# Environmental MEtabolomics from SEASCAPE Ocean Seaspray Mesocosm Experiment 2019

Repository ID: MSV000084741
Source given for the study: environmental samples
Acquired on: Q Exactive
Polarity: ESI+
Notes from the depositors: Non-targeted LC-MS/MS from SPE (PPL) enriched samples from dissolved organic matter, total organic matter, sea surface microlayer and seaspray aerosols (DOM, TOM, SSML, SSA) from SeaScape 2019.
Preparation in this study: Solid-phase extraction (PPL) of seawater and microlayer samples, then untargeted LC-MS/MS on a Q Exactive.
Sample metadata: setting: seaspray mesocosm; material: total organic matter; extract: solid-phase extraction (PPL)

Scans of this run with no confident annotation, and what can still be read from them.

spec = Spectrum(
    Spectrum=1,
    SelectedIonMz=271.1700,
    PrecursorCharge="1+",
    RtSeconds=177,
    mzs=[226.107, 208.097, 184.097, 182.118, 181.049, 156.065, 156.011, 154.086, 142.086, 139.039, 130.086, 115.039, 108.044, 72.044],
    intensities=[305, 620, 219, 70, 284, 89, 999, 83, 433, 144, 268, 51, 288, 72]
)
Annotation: No annotation.

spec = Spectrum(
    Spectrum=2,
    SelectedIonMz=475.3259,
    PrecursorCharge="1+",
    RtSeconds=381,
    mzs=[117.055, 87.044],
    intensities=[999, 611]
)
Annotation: [M+Na]+ of C24H44N4O4; best candidate, uncertain: O=C1CCCCCNC(=O)CCCCCNC(=O)CCCCCNC(=O)CCCCCN1. Another ion of the same compound would help confirm this.
Assigned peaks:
  m/z 117.055 C5H9O3+
  m/z 87.044 C4H7O2+

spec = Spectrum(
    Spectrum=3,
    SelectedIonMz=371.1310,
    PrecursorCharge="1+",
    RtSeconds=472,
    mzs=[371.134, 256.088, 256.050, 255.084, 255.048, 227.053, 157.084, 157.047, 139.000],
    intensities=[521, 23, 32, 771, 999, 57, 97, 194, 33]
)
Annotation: Ranked ion formulas (unconfirmed): C15H24NaO9+, score 0.78. Top candidate: [M+Na]+ of C15H24O9. If C15H24NaO9+: fragment formulas: 255.084 C10H16NaO6+, 255.048 C9H12NaO7+, 227.053 C8H12NaO6+, 157.084 C6H14NaO3+, 157.047 C5H10NaO4+.

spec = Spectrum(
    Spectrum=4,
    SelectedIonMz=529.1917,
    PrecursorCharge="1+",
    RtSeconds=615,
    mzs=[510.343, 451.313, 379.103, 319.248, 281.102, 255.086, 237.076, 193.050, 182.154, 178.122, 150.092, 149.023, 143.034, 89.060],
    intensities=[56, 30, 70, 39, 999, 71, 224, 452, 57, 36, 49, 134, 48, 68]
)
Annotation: Ion C24H33O13+, likely [M+H]+ of C24H32O13; structure open.
Assigned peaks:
  m/z 379.103 C18H19O9+
  m/z 281.102 C14H17O6+
  m/z 255.086 C12H15O6+
  m/z 237.076 C12H13O5+
  m/z 193.050 C10H9O4+
  m/z 149.023 C8H5O3+
  m/z 143.034 C6H7O4+
  m/z 89.060 C4H9O2+

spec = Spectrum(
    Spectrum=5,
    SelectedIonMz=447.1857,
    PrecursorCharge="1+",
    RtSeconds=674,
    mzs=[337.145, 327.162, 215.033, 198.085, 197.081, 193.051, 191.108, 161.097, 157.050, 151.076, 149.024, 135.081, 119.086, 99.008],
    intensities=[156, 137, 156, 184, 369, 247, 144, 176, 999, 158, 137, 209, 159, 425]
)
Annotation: Best ion formula, uncertain: C20H31O11+.
Assigned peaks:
  m/z 215.033 C12H7O4+
  m/z 197.081 C10H13O4+
  m/z 161.097 C11H13O+
  m/z 157.050 C7H9O4+
  m/z 151.076 C9H11O2+
  m/z 135.081 C9H11O+
  m/z 119.086 C9H11+
  m/z 99.008 C4H3O3+

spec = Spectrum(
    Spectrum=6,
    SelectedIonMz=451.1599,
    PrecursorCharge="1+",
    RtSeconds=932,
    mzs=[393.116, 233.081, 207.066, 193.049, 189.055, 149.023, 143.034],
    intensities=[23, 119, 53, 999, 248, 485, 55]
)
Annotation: Best ion formula, uncertain: C22H27O10+.
Assigned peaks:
  m/z 233.081 C13H13O4+
  m/z 207.066 C11H11O4+
  m/z 193.049 C10H9O4+
  m/z 189.055 C11H9O3+
  m/z 149.023 C8H5O3+
  m/z 143.034 C6H7O4+

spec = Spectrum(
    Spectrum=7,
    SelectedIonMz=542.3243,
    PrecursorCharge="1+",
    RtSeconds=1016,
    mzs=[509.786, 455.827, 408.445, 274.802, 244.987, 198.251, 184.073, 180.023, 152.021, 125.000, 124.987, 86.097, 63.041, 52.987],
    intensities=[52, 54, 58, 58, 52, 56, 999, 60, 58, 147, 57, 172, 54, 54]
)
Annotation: Composition C28H49NO7P+; not identified further. Class: Glycerophospholipids. This scan alone may not settle the call.
Assigned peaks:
  m/z 184.073 C5H15NO4P+
  m/z 125.000 C2H6O4P+
  m/z 86.097 C5H12N+

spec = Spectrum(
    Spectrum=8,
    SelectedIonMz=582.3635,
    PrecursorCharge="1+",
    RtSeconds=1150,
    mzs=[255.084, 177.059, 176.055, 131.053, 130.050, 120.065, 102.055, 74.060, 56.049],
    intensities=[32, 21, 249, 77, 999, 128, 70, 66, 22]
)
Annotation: Best ion formula, uncertain: C31H52NO9+.
Assigned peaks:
  m/z 176.055 C6H10NO5+
  m/z 130.050 C5H8NO3+
  m/z 120.065 C4H10NO3+
  m/z 102.055 C4H8NO2+
  m/z 74.060 C3H8NO+

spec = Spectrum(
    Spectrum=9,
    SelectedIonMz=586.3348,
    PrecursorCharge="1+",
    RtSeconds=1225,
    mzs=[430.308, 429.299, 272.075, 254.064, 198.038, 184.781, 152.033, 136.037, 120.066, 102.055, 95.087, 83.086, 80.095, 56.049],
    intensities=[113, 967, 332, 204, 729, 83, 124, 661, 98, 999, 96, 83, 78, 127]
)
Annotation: Low-mass fragments fit 102.055 C4H8NO2+, 83.086 C6H11+, 56.049 C3H6N+.

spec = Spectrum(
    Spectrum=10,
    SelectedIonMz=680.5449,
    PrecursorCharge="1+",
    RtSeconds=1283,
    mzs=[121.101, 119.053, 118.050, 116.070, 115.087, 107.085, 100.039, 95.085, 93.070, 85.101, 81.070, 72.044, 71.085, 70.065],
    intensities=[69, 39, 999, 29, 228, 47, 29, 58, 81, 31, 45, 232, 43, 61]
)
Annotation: Low-mass fragments fit 121.101 C9H13+, 118.050 C4H8NO3+, 115.087 C5H11N2O+, 95.085 C7H11+, 93.070 C7H9+, 72.044 C3H6NO+, 70.065 C4H8N+.

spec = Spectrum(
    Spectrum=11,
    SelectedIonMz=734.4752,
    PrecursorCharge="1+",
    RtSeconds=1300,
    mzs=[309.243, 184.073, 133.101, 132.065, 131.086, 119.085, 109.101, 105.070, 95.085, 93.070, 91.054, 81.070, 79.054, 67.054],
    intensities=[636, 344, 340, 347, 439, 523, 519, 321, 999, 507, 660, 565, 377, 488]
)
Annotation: Ion C41H69NO8P+, likely [M+H]+ of C41H68NO8P; structure open. Class: Glycerophospholipids.
Assigned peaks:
  m/z 309.243 C19H33O3+
  m/z 184.073 C5H15NO4P+
  m/z 133.101 C10H13+
  m/z 132.065 C5H10NO3+
  m/z 131.086 C10H11+
  m/z 119.085 C9H11+
  m/z 109.101 C8H13+
  m/z 105.070 C8H9+
  m/z 95.085 C7H11+
  m/z 93.070 C7H9+
  m/z 91.054 C7H7+
  m/z 81.070 C6H9+
  m/z 79.054 C6H7+
  m/z 67.054 C5H7+

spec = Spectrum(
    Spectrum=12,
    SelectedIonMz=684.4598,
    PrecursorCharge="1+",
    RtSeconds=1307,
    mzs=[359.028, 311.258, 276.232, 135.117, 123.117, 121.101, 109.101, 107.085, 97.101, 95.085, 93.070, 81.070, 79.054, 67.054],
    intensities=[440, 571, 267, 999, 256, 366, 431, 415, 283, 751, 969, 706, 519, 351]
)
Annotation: Tentatively the lipid PE 32:4 (C37H66NO8P, [M+H]+).
Assigned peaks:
  m/z 311.258 C19H35O3+
  m/z 276.232 C18H30NO+
  m/z 135.117 C10H15+
  m/z 123.117 C9H15+
  m/z 121.101 C9H13+
  m/z 109.101 C8H13+
  m/z 107.085 C8H11+
  m/z 97.101 C7H13+
  m/z 95.085 C7H11+
  m/z 93.070 C7H9+
  m/z 81.070 C6H9+
  m/z 79.054 C6H7+
  m/z 67.054 C5H7+

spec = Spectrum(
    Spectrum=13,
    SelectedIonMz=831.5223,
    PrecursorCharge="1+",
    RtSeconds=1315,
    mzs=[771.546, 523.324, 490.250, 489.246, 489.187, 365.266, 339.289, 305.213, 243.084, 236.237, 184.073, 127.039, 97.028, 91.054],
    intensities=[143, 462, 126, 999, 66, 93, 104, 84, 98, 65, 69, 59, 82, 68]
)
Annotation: Low-mass fragments fit 127.039 C6H7O3+, 97.028 C5H5O2+, 91.054 C7H7+.

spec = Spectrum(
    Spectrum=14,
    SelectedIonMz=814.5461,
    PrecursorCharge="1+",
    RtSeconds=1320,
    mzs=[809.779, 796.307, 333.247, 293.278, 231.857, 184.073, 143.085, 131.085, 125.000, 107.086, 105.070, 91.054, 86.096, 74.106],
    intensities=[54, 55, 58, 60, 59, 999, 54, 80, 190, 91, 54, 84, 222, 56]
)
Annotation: Low-mass fragments fit 143.085 C11H11+, 131.085 C10H11+, 107.086 C8H11+, 105.070 C8H9+, 91.054 C7H7+, 86.096 C5H12N+.

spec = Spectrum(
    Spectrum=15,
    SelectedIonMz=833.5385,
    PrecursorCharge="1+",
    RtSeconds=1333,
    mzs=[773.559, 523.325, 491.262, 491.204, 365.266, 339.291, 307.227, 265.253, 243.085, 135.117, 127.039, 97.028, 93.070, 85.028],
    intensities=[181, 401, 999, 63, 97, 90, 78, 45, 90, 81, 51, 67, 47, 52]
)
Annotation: Low-mass fragments fit 135.117 C10H15+, 127.039 C6H7O3+, 97.028 C5H5O2+, 85.028 C4H5O2+.

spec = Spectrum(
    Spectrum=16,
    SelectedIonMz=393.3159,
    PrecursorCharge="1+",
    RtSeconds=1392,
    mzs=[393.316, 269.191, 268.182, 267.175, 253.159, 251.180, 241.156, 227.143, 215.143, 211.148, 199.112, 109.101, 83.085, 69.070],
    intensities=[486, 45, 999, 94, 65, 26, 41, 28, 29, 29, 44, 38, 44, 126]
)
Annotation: [M+H]+ of C28H40O; best candidate, uncertain: Ergosta-4,6,8(14),22-tetraen-3-one, CC(C)C(C)C=CC(C)C1CCC2=C3C=CC4=CC(=O)CCC4(C)C3CCC21C.
Assigned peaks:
  m/z 393.316 C28H41O+ precursor
  m/z 268.182 C19H24O+•
  m/z 267.175 C19H23O+
  m/z 253.159 C18H21O+
  m/z 199.112 C14H15O+
  m/z 83.085 C6H11+
  m/z 69.070 C5H9+
Ranked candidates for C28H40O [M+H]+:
  Ergosta-4,6,8(14),22-tetraen-3-one, CC(C)C(C)C=CC(C)C1CCC2=C3C=CC4=CC(=O)CCC4(C)C3CCC21C (0.67)
  none of these (0.33)

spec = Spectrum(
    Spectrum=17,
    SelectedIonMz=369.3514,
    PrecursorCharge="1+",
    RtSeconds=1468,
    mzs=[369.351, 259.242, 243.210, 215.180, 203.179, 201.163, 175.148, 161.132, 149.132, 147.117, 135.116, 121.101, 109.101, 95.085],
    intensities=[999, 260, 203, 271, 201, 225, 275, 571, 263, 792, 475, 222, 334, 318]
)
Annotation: [M+H-H2O]+ of C27H46O; best candidate, uncertain: Cholesterol, CC(C)CCCC(C)C1CCC2C3CC=C4CC(O)CCC4(C)C3CCC12C. Class: Steroids and steroid derivatives.
Assigned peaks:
  m/z 369.351 C27H45+ precursor
  m/z 259.242 C19H31+
  m/z 243.210 C18H27+
  m/z 215.180 C16H23+
  m/z 203.179 C15H23+
  m/z 201.163 C15H21+
  m/z 175.148 C13H19+
  m/z 161.132 C12H17+
  m/z 149.132 C11H17+
  m/z 147.117 C11H15+
  m/z 135.116 C10H15+
  m/z 121.101 C9H13+
  m/z 109.101 C8H13+
  m/z 95.085 C7H11+
Ranked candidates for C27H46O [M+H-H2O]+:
  Cholesterol, CC(C)CCCC(C)C1CCC2C3CC=C4CC(O)CCC4(C)C3CCC12C (0.59)
  none of these (0.41)

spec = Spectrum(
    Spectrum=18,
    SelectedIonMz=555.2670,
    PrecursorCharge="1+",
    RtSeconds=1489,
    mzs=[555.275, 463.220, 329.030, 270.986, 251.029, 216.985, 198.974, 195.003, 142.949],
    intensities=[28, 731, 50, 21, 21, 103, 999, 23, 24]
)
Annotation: Ranked ion formulas (unconfirmed): C28H40N2NaO8+, score 0.08.
